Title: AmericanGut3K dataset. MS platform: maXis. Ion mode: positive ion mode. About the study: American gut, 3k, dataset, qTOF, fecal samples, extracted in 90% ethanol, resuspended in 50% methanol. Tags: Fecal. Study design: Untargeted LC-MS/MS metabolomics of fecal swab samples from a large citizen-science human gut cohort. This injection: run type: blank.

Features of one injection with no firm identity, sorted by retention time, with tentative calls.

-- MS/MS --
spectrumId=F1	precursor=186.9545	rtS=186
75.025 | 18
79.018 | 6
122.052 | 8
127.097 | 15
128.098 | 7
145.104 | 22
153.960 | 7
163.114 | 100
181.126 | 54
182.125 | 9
No confident match or formula.

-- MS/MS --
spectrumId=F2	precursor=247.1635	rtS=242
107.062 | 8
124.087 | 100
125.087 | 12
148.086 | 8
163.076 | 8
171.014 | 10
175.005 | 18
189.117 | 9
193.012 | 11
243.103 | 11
Possibly a dimer of the ion at 124.087. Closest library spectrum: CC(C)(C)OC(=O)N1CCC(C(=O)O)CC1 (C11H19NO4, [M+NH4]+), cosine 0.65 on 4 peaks; too weak to name it.

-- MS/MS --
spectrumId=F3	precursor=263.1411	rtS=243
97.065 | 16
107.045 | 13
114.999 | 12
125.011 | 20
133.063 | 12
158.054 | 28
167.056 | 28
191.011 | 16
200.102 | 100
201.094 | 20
By mass alone: 97.065 C6H9O+.

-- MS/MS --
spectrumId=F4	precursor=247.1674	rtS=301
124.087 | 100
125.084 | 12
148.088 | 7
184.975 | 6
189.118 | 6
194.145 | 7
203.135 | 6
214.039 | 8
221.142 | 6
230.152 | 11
Tentative composition C16H23O2+. This scan alone may not settle the call. Some main peaks are unassigned, so the spectrum may be mixed.

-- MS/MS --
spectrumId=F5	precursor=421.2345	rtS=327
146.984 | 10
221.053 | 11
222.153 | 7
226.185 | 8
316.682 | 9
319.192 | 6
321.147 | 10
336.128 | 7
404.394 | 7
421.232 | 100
[M+Na]+ of C18H39O7P, probably Tri(butoxyethyl)phosphate, CCCCOCCOP(=O)(OCCOCCCC)OCCOCCCC.

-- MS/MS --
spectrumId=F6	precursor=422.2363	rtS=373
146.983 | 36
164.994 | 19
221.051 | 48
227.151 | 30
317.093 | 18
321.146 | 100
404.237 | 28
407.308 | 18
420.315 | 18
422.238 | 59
Tentative composition C18H39NaO7P+. The selected precursor is its M+1 isotope peak.

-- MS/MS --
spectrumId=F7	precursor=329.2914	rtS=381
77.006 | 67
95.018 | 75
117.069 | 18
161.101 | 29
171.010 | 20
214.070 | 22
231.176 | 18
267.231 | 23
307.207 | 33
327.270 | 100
By mass alone: 117.069 C9H9+.

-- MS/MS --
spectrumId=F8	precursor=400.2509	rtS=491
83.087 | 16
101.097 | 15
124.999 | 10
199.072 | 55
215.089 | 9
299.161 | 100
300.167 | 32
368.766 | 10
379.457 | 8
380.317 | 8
[M+H]+ of C18H39O7P; best candidate, uncertain: Tri(butoxyethyl)phosphate, CCCCOCCOP(=O)(OCCOCCCC)OCCOCCCC. The selected precursor is its M+1 isotope peak. (p = 0.63)
